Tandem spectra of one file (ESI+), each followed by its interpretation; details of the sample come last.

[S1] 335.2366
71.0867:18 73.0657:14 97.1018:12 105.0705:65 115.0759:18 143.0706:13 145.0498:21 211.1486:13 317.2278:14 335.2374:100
Tentative composition C24H31O+. May be an in-source fragment. Confidence 0.83. Elutes at 777 s.
Peaks: 335.2374 = C24H31O+ (precursor) | 317.2278 = C24H29+ (H2O lost) | 211.1486 = C16H19+ (C8H12O lost) | 105.0705 = C8H9+ | 97.1018 = C7H13+ | 73.0657 = C4H9O+ | 71.0867 = C5H11+

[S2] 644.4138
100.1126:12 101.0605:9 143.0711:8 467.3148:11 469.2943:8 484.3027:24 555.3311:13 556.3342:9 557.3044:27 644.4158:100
By mass alone: 101.0605 C5H9O2+, 100.1126 C6H14N+. Elutes at 768 s.

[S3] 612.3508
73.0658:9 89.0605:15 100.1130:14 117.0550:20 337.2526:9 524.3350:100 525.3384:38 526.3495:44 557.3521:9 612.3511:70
By mass alone: 117.0550 C5H9O3+, 100.1130 C6H14N+, 89.0605 C4H9O2+, 73.0658 C4H9O+. Elutes at 768 s.

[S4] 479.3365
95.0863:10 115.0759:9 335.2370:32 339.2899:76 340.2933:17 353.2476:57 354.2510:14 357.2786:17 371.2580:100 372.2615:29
C28H47O6+; most likely C28H46O6 as [M+H]+. No structure assigned. Much of the strong signal is not assigned to this ion. Elutes at 765 s.

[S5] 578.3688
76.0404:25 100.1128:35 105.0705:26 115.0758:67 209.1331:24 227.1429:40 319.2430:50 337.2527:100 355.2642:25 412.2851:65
Tentative composition C32H52NO8+. Confidence 0.70. Elutes at 767 s.
Peaks: 412.2851 = C26H38NO3+ (C6H14O5 lost) | 355.2642 = C24H35O2+ | 337.2527 = C24H33O+ | 227.1429 = C16H19O+ | 209.1331 = C16H17+ | 115.0758 = C6H11O2+ | 105.0705 = C8H9+ | 100.1128 = C6H14N+ | 76.0404 = C2H6NO2+

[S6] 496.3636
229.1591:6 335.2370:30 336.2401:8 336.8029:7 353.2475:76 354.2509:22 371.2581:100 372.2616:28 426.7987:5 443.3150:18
C28H50NO6+; most likely C28H46O6 as [M+NH4]+. No structure assigned. Much of the strong signal is not assigned to this ion. Elutes at 776 s.

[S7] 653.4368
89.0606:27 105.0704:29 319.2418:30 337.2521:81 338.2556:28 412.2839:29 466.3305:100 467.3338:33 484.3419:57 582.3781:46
Tentative composition C35H61N2O9+. Another ion of the same compound would help confirm this. Confidence 0.68. Elutes at 766 s.
Peaks: 484.3419 = C27H48O7+• | 466.3305 = C27H46O6+• | 412.2839 = C23H40O6+• | 337.2521 = C24H33O+ | 319.2418 = C24H31+ | 105.0704 = C8H9+

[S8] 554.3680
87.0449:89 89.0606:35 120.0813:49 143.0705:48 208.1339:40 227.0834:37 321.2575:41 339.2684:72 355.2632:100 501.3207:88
Tentative composition C30H52NO8+. This scan alone may not settle the call. Confidence 0.71. Elutes at 777 s.
Peaks: 501.3207 = C30H45O6+ (2 H2O + NH3 lost) | 208.1339 = C12H18NO2+ | 87.0449 = C4H7O2+

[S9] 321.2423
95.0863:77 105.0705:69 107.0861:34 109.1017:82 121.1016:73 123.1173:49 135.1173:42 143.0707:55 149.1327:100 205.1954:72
C20H33O3+; most likely C20H32O3 as [M+H]+. No structure assigned. Confidence 0.83. Elutes at 767 s.
Peaks: 205.1954 = C15H25+ (C5H8O3 lost) | 149.1327 = C11H17+ (C9H16O3 lost) | 135.1173 = C10H15+ (C10H18O3 lost) | 123.1173 = C9H15+ (C11H18O3 lost) | 121.1016 = C9H13+ | 109.1017 = C8H13+ | 107.0861 = C8H11+ | 105.0705 = C8H9+ | 95.0863 = C7H11+

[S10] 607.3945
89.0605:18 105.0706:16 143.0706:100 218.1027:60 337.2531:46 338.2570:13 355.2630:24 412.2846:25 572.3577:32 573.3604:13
Tentative composition C33H55N2O8+. Confidence 0.51. Elutes at 778 s.
Peaks: 572.3577 = C33H50NO7+ (H2O + NH3 lost) | 412.2846 = C26H38NO3+ (C7H17NO5 lost) | 355.2630 = C24H35O2+ | 337.2531 = C24H33O+ | 218.1027 = C9H16NO5+ | 105.0706 = C8H9+

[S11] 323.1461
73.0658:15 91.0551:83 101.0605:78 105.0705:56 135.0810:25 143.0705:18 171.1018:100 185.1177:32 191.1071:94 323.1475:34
C15H24NaO6+; most likely C15H24O6 as [M+Na]+. No structure assigned. Confidence 0.82. Elutes at 777 s.
Peaks: 323.1475 = C15H24NaO6+ (precursor) | 191.1071 = C12H15O2+ (C3H9NaO4 lost) | 185.1177 = C10H17O3+ (C5H7NaO3 lost) | 171.1018 = C9H15O3+ (C6H9NaO3 lost) | 135.0810 = C9H11O+ (C6H13NaO5 lost) | 105.0705 = C8H9+ | 101.0605 = C5H9O2+ | 91.0551 = C7H7+ | 73.0658 = C4H9O+

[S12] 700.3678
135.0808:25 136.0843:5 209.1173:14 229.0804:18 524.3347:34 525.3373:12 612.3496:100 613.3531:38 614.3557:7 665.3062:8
Tentative composition C36H55NNaO11+. Elutes at 770 s.

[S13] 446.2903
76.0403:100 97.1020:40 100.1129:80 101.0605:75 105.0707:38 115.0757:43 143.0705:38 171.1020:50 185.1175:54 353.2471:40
Tentative composition C26H40NO5+. Confidence 0.64. Elutes at 773 s.
Peaks: 353.2471 = C24H33O2+ (C2H7NO3 lost) | 185.1175 = C10H17O3+ | 171.1020 = C9H15O3+ | 115.0757 = C6H11O2+ | 105.0707 = C8H9+ | 101.0605 = C5H9O2+ | 100.1129 = C6H14N+ | 97.1020 = C7H13+ | 76.0403 = C2H6NO2+

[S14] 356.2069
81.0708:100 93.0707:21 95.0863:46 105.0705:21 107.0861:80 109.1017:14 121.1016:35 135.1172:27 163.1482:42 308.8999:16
C18H30NO6+; most likely C18H26O6 as [M+NH4]+. No structure assigned. Confidence 0.86. Elutes at 771 s.
Peaks: 163.1482 = C12H19+ (C6H11NO6 lost) | 135.1172 = C10H15+ | 121.1016 = C9H13+ | 109.1017 = C8H13+ | 107.0861 = C8H11+ | 105.0705 = C8H9+ | 95.0863 = C7H11+ | 93.0707 = C7H9+ | 81.0708 = C6H9+

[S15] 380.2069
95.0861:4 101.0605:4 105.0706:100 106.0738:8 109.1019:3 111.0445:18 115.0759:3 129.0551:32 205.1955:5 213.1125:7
C20H30NO6+; most likely C20H26O6 as [M+NH4]+. No structure assigned. Confidence 0.85. Elutes at 770 s.
Peaks: 213.1125 = C11H17O4+ (C9H13NO2 lost) | 205.1955 = C15H25+ (C5H5NO6 lost) | 129.0551 = C6H9O3+ | 111.0445 = C6H7O2+ | 105.0706 = C8H9+

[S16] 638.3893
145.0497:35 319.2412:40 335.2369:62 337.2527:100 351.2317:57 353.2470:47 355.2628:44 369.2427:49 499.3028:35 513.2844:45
Not annotated. Elutes at 765 s.

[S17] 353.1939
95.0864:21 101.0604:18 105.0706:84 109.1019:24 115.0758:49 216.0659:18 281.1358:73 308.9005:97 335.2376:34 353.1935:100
Tentative composition C17H30NaO6+. Another ion of the same compound would help confirm this. Confidence 0.79. Elutes at 774 s.
Peaks: 353.1935 = C17H30NaO6+ (precursor) | 281.1358 = C13H22NaO5+ (C4H8O lost) | 115.0758 = C6H11O2+ | 109.1019 = C8H13+ | 105.0706 = C8H9+ | 101.0604 = C5H9O2+ | 95.0864 = C7H11+

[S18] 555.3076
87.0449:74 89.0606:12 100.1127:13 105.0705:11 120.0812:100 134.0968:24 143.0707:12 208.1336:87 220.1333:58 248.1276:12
By mass alone: 134.0968 C9H12N+, 120.0812 C8H10N+, 105.0705 C8H9+, 100.1127 C6H14N+, 89.0606 C4H9O2+, 87.0449 C4H7O2+. Elutes at 772 s.

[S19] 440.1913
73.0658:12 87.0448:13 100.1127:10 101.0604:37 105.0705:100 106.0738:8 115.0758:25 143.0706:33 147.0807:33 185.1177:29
Candidate ion formulas, none certain: C21H30NO9+ (score 0.56, explains 92%). Under C21H30NO9+: peaks explained: 185.1177 C10H17O3+, 147.0807 C10H11O+, 115.0758 C6H11O2+, 105.0705 C8H9+, 101.0604 C5H9O2+, 87.0448 C4H7O2+, 73.0658 C4H9O+. Elutes at 766 s.

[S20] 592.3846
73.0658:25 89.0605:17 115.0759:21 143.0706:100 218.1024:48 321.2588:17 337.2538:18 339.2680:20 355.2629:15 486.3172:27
C33H54NO8+; most likely C33H53NO8 as [M+H]+. No structure assigned. Class: Steroids and steroid derivatives. This scan alone may not settle the call. Confidence 0.85. Elutes at 770 s.
Peaks: 355.2629 = C24H35O2+ | 339.2680 = C24H35O+ | 337.2538 = C24H33O+ | 321.2588 = C24H33+ | 218.1024 = C9H16NO5+ | 115.0759 = C6H11O2+ | 73.0658 = C4H9O+

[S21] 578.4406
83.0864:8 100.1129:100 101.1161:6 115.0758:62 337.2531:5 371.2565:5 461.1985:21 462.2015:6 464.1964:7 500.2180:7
Candidate ion formulas, none certain: C34H60NO6+ (score 0.57, explains 51%). Under C34H60NO6+: main product ions: 115.0758 C6H11O2+, 83.0864 C6H11+. Elutes at 779 s.

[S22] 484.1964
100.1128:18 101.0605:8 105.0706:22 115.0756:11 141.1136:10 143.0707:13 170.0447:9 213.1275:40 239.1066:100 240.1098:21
Tentative composition C26H30NO8+. Confidence 0.75. Elutes at 765 s.
Peaks: 239.1066 = C16H15O2+ | 213.1275 = C15H17O+ | 170.0447 = C7H8NO4+ | 115.0756 = C6H11O2+ | 105.0706 = C8H9+ | 101.0605 = C5H9O2+ | 100.1128 = C6H14N+

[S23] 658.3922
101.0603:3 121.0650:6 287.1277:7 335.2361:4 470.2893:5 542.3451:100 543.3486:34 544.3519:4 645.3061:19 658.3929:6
Tentative composition C35H57NNaO9+. Another ion of the same compound would help confirm this. Confidence 0.70. Elutes at 765 s.
Peaks: 658.3929 = C35H57NNaO9+ (precursor) | 121.0650 = C8H9O+

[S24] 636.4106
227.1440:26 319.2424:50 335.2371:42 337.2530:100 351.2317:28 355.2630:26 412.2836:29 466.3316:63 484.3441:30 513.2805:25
Tentative composition C35H58NO9+. Confidence 0.72. Elutes at 766 s.
Peaks: 484.3441 = C30H46NO4+ (C5H12O5 lost) | 466.3316 = C27H46O6+• | 355.2630 = C24H35O2+ | 337.2530 = C24H33O+ | 335.2371 = C24H31O+ | 319.2424 = C24H31+ | 227.1440 = C16H19O+

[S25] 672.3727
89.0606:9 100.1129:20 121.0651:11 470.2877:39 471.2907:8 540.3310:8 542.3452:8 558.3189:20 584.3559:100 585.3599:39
By mass alone: 100.1129 C6H14N+, 89.0606 C4H9O2+. Elutes at 773 s.

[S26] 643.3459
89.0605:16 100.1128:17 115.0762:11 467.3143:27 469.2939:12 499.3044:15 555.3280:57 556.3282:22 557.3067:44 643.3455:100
Tentative composition C32H47N6O8+. This spectrum alone may not be enough to confirm it. Confidence 0.60. Elutes at 773 s.
Peaks: 643.3455 = C32H47N6O8+ (precursor) | 556.3282 = C30H44N4O6+• | 467.3143 = C26H39N6O2+ (C6H8O6 lost) | 115.0762 = C6H11O2+ | 100.1128 = C6H14N+

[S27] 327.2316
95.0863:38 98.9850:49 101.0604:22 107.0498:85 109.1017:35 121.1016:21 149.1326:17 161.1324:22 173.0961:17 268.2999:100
C22H31O2+; most likely C22H30O2 as [M+H]+. No structure assigned. Confidence 0.77. Elutes at 766 s.
Peaks: 173.0961 = C12H13O+ (C10H18O lost) | 161.1324 = C12H17+ (C10H14O2 lost) | 149.1326 = C11H17+ (C11H14O2 lost) | 121.1016 = C9H13+ | 109.1017 = C8H13+ | 107.0498 = C7H7O+ | 101.0604 = C5H9O2+ | 95.0863 = C7H11+

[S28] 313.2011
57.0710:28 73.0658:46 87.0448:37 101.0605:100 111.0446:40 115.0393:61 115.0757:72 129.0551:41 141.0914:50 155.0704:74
Tentative composition C17H29O5+. This spectrum alone may not be enough to confirm it. Confidence 0.72. Elutes at 772 s.
Peaks: 155.0704 = C8H11O3+ (C9H18O2 lost) | 141.0914 = C8H13O2+ (C9H16O3 lost) | 129.0551 = C6H9O3+ (C11H20O2 lost) | 115.0757 = C6H11O2+ (C11H18O3 lost) | 115.0393 = C5H7O3+ (C12H22O2 lost) | 111.0446 = C6H7O2+ | 101.0605 = C5H9O2+ | 87.0448 = C4H7O2+ | 73.0658 = C4H9O+ | 57.0710 = C4H9+

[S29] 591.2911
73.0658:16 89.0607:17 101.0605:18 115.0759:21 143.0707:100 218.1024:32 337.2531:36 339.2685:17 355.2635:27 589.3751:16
By mass alone: 101.0605 C5H9O2+, 89.0607 C4H9O2+, 73.0658 C4H9O+. Elutes at 766 s.

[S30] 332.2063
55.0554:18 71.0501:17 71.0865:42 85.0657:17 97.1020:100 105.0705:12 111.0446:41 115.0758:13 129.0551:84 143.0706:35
C16H30NO6+; most likely C16H26O6 as [M+NH4]+. No structure assigned. Confidence 0.84. Elutes at 779 s.
Peaks: 129.0551 = C6H9O3+ | 115.0758 = C6H11O2+ | 111.0446 = C6H7O2+ | 105.0705 = C8H9+ | 97.1020 = C7H13+ | 85.0657 = C5H9O+ | 71.0865 = C5H11+ | 71.0501 = C4H7O+ | 55.0554 = C4H7+

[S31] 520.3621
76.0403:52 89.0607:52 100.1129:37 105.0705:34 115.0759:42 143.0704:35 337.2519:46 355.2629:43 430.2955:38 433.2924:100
Tentative composition C30H50NO6+. Another ion of the same compound would help confirm this. Confidence 0.89. Elutes at 768 s.
Peaks: 430.2955 = C26H40NO4+ (C4H10O2 lost) | 355.2629 = C24H35O2+ (C6H15NO4 lost) | 115.0759 = C6H11O2+ | 105.0705 = C8H9+ | 100.1129 = C6H14N+ | 76.0403 = C2H6NO2+

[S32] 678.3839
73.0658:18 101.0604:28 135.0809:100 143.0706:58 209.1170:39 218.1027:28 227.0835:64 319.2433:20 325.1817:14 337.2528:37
By mass alone: 101.0604 C5H9O2+, 73.0658 C4H9O+. Elutes at 769 s.

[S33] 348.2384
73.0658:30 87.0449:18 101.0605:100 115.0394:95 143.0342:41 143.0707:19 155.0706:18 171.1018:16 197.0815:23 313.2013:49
Tentative composition C17H34NO6+. Confidence 0.81. Elutes at 775 s.
Peaks: 313.2013 = C17H29O5+ (H2O + NH3 lost) | 171.1018 = C9H15O3+ (C8H19NO3 lost) | 155.0706 = C8H11O3+ (C9H23NO3 lost) | 143.0342 = C6H7O4+ | 115.0394 = C5H7O3+ | 101.0605 = C5H9O2+ | 87.0449 = C4H7O2+ | 73.0658 = C4H9O+

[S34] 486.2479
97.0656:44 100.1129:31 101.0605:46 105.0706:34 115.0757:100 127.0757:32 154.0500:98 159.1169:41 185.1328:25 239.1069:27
C27H36NO7+; most likely C27H35NO7 as [M+H]+. No structure assigned. Confidence 0.76. Elutes at 779 s.
Peaks: 239.1069 = C16H15O2+ | 185.1328 = C14H17+ | 159.1169 = C12H15+ | 154.0500 = C7H8NO3+ | 127.0757 = C7H11O2+ | 115.0757 = C6H11O2+ | 105.0706 = C8H9+ | 101.0605 = C5H9O2+ | 100.1129 = C6H14N+ | 97.0656 = C6H9O+

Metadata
Sample origin: Fusarium fujikuroi
Mass spectrometer: Q Exactive
Sample metadata: material: culture extract; treatment: conditioned medium of R. solanacearum ΔrmyA mutant (no ralsolamycin); medium: high-nitrogen ICI medium (60 mM NH4NO3)
Title: Fusarium
MassIVE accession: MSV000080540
